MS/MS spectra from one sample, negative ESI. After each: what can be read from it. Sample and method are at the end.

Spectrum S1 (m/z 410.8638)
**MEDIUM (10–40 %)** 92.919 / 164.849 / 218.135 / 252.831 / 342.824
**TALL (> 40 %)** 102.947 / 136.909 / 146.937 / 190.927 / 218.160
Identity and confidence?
Likely inorganic or metal-containing ion. Estimated probability 0.65. Elutes at 74 s. Collision energy 40.

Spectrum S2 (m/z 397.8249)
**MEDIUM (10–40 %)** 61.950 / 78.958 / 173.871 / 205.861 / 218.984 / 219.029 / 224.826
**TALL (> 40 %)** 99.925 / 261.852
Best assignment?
Likely inorganic or metal-containing ion. Estimated probability 0.80. Elutes at 74 s. Collision energy 40.

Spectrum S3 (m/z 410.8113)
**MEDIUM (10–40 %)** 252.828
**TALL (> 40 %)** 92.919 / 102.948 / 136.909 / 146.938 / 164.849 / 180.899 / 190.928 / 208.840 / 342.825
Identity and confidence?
Likely inorganic or metal-containing ion. Estimated probability 0.80. The spectrum may be mixed. Elutes at 75 s. Collision energy 40.

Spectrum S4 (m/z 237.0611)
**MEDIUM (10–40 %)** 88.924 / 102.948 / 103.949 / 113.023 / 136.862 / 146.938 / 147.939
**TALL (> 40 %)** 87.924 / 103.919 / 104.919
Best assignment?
Likely inorganic or metal-containing ion. Estimated probability 0.80. The spectrum may be mixed. Elutes at 75 s. Collision energy 40.

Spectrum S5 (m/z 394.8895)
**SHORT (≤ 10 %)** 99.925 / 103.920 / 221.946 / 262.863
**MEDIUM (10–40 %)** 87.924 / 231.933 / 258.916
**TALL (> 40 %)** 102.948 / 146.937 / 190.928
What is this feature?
Likely inorganic or metal-containing ion. Estimated probability 0.80. Elutes at 75 s. Collision energy 40.

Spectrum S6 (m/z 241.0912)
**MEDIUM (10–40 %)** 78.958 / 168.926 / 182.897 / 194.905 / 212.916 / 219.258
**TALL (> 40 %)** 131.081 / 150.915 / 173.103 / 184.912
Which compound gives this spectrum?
Tentative composition C7H14N4NaO4-. Another ion of the same compound would help confirm this. Much of the strong signal is not assigned to this ion. The spectrum may be mixed. Elutes at 75 s. Collision energy 40.

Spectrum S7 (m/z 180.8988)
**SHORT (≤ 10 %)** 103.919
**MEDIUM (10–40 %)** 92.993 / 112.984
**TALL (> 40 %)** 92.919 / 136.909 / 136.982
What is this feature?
Likely inorganic or metal-containing ion. Estimated probability 0.80. The spectrum may be mixed. Elutes at 76 s. Collision energy 40.

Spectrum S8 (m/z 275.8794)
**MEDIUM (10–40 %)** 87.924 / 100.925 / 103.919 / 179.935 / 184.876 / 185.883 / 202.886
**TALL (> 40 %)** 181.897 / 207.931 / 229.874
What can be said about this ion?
Likely inorganic or metal-containing ion. Estimated probability 0.80. The spectrum may be mixed. Elutes at 76 s. Collision energy 40.

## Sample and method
Organism: Edwardsiella tarda
Mass spectrometer: Agilent 6470A
Medium: M9 minimal medium
Strain: ATCC 15947
Treatment: exogenous L-arginine
Material: Bacterial cells
Time: 5 h
Sample: sample source: Wild-type
Study: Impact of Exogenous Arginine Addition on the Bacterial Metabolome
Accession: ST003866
